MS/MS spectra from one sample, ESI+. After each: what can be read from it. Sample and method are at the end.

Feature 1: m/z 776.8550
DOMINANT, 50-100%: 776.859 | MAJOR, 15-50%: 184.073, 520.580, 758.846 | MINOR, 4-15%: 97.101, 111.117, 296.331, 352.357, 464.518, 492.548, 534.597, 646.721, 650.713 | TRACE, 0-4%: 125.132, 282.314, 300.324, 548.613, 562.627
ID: Precursor loses H2O to 758.846. Low-mass fragments fit 125.132 C9H17+, 111.117 C8H15+, 97.101 C7H13+. No formula scored well. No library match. Retention 72.3 min.

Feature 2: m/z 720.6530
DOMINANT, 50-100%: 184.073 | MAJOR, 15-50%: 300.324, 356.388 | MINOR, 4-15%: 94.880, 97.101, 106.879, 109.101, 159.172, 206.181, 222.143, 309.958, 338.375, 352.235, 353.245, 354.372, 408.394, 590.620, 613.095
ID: Low-mass fragments fit 109.101 C8H13+, 97.101 C7H13+. No formula scored well. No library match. Retention 72.3 min.

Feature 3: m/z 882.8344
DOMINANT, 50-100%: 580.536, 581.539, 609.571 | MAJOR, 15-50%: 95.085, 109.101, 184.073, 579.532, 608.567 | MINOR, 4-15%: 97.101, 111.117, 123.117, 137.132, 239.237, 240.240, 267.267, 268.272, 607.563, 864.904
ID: Tentative composition C55H110NO6+. The selected precursor is its M+2 isotope peak. Retention 72.3 min.

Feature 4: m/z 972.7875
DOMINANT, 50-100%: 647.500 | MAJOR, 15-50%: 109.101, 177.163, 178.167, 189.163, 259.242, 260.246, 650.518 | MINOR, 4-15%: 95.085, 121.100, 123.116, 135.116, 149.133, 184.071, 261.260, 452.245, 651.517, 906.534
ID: Low-mass fragments fit 135.116 C10H15+, 123.116 C9H15+, 109.101 C8H13+, 95.085 C7H11+. No formula scored well. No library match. Retention 72.2 min.

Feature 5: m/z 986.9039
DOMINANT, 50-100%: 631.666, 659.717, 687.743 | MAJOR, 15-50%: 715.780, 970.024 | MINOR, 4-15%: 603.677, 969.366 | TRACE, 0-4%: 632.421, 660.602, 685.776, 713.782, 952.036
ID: Ion formula C63H120NO6+; adduct and structure open. A better scan would help confirm this. Retention 72.7 min.

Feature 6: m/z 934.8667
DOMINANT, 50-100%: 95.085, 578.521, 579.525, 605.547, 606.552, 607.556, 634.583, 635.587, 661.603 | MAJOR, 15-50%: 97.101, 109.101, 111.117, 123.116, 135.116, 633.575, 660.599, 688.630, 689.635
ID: Tentative composition C59H114NO6+. The selected precursor is its M+2 isotope peak. Retention 72.2 min.

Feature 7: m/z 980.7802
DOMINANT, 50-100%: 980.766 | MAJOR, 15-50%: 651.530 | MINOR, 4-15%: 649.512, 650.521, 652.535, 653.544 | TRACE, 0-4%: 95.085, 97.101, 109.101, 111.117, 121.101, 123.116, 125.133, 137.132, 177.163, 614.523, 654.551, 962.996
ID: Low-mass fragments fit 137.132 C10H17+, 123.116 C9H15+, 109.101 C8H13+, 95.085 C7H11+. No formula scored well. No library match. Retention 73.1 min.

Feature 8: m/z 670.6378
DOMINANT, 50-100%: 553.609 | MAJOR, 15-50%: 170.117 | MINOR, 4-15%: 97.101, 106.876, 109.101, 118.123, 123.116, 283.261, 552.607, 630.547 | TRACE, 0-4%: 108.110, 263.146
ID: Likely inorganic or metal-containing ion. A better scan would help confirm this. Confidence 0.78. Retention 72.6 min.

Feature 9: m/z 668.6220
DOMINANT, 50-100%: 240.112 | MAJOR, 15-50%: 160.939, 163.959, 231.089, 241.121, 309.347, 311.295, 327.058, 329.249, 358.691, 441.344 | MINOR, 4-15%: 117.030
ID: Tentative composition C45H80NO2+. The selected precursor is its M+2 isotope peak. Retention 72.0 min.

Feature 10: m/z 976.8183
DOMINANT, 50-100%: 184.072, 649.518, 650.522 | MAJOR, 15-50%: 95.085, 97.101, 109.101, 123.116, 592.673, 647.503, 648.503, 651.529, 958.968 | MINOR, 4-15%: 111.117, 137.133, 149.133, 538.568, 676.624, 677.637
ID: Low-mass fragments fit 149.133 C11H17+, 137.133 C10H17+, 123.116 C9H15+, 111.117 C8H15+, 109.101 C8H13+, 97.101 C7H13+, 95.085 C7H11+. No formula scored well. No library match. Retention 73.1 min.

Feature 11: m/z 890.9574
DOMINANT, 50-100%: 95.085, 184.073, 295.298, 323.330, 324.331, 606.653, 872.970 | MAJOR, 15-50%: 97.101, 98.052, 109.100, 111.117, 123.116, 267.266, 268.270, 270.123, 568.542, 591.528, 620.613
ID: Low-mass fragments fit 123.116 C9H15+, 111.117 C8H15+, 109.100 C8H13+, 97.101 C7H13+, 95.085 C7H11+. No formula scored well. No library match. Retention 72.9 min.

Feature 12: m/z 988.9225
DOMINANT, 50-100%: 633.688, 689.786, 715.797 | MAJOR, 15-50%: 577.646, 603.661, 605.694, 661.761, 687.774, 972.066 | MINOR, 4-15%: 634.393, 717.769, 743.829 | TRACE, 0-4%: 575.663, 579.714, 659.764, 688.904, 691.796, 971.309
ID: Tentative composition C63H122NO6+. Retention 73.3 min.
Peak formulas, by exact mass: 605.694: C43H89+ | 633.688: C44H89O+ | 687.774: C49H99+ | 689.786: C49H101+

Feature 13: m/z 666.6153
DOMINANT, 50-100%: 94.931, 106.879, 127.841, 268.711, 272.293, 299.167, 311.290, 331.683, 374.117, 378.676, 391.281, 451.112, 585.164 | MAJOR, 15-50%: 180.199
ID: Tentative composition C45H80NO2+. A better scan would help confirm this. Retention 71.9 min.

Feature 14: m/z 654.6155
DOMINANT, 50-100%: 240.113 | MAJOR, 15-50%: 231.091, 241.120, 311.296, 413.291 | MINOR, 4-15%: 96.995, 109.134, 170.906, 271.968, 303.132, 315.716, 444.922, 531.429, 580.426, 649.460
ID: Tentative composition C44H80NO2+. A better scan would help confirm this. Retention 72.4 min.

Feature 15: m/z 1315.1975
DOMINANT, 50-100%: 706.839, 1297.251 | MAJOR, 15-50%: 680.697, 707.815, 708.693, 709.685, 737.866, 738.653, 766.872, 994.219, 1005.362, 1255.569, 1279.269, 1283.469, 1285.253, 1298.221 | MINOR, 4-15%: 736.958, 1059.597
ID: Tentative composition C90H156NO4+. Another ion of the same compound would help confirm this. Much of the strong signal is not assigned to this ion. Retention 72.0 min.

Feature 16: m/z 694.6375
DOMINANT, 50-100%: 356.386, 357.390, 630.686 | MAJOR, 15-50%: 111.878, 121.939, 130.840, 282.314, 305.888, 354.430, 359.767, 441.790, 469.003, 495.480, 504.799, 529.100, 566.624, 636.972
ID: Tentative composition C47H82NO2+. The selected precursor is its M+2 isotope peak. Retention 72.1 min.

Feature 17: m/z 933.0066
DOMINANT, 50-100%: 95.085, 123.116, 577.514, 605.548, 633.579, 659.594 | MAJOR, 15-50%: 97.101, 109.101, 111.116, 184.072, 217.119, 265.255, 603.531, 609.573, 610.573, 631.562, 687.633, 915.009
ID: Low-mass fragments fit 123.116 C9H15+, 111.116 C8H15+, 109.101 C8H13+, 97.101 C7H13+, 95.085 C7H11+. No formula scored well. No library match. Retention 73.4 min.

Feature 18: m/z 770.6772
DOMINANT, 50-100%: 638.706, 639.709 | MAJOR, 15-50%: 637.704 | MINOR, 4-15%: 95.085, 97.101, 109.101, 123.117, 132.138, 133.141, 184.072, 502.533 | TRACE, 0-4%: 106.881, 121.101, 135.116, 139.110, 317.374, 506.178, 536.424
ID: Low-mass fragments fit 132.138 C7H18NO+, 123.117 C9H15+, 109.101 C8H13+, 95.085 C7H11+. No formula scored well. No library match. Retention 72.5 min.

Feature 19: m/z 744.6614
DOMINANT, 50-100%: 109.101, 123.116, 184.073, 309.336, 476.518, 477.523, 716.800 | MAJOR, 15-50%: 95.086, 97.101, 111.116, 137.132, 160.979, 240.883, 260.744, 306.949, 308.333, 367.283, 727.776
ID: Low-mass fragments fit 137.132 C10H17+, 123.116 C9H15+, 111.116 C8H15+, 109.101 C8H13+, 97.101 C7H13+, 95.086 C7H11+. No formula scored well. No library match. Retention 72.4 min.

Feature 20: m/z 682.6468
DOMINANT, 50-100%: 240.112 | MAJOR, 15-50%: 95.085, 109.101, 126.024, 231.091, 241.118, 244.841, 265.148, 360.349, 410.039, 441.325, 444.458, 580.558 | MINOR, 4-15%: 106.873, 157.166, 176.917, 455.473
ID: Tentative composition C46H84NO2+. Retention 73.2 min.

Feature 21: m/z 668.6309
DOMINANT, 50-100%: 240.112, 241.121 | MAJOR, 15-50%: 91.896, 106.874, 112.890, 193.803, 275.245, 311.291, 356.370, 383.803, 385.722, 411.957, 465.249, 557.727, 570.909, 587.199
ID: Tentative composition C45H82NO2+. A better scan would help confirm this. Retention 73.0 min.

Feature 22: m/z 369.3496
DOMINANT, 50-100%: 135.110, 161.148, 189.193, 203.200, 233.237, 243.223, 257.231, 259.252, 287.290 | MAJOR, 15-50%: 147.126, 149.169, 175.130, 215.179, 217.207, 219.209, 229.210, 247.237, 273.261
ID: Ion formula C27H45+; adduct and structure open. A better scan would help confirm this. Much of the strong signal is not assigned to this ion. Retention 72.8 min.

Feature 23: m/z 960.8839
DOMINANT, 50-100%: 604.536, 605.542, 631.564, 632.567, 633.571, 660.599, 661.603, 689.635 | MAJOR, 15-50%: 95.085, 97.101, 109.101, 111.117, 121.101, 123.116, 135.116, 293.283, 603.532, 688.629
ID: Tentative composition C61H116NO6+. The selected precursor is its M+2 isotope peak. Retention 72.3 min.

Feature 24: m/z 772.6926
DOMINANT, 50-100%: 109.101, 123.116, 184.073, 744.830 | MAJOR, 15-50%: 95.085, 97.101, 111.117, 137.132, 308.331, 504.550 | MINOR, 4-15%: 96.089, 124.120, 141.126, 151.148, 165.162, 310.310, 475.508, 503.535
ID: Low-mass fragments fit 151.148 C11H19+, 137.132 C10H17+, 123.116 C9H15+, 111.117 C8H15+, 109.101 C8H13+, 97.101 C7H13+, 95.085 C7H11+. No formula scored well. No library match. Retention 73.0 min.

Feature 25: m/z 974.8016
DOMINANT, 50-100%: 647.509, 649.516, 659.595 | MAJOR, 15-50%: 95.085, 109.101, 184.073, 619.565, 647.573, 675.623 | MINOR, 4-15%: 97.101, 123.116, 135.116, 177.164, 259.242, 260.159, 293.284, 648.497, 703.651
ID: Low-mass fragments fit 123.116 C9H15+, 109.101 C8H13+, 97.101 C7H13+, 95.085 C7H11+. No formula scored well. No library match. Retention 72.6 min.

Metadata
Species: Homo sapiens
Instrument: LTQ Orbitrap Velos
Treatment: icMERS-CoV infection
Time: 0 h
Method: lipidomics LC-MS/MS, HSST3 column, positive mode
Material: primary lung fibroblasts
Title: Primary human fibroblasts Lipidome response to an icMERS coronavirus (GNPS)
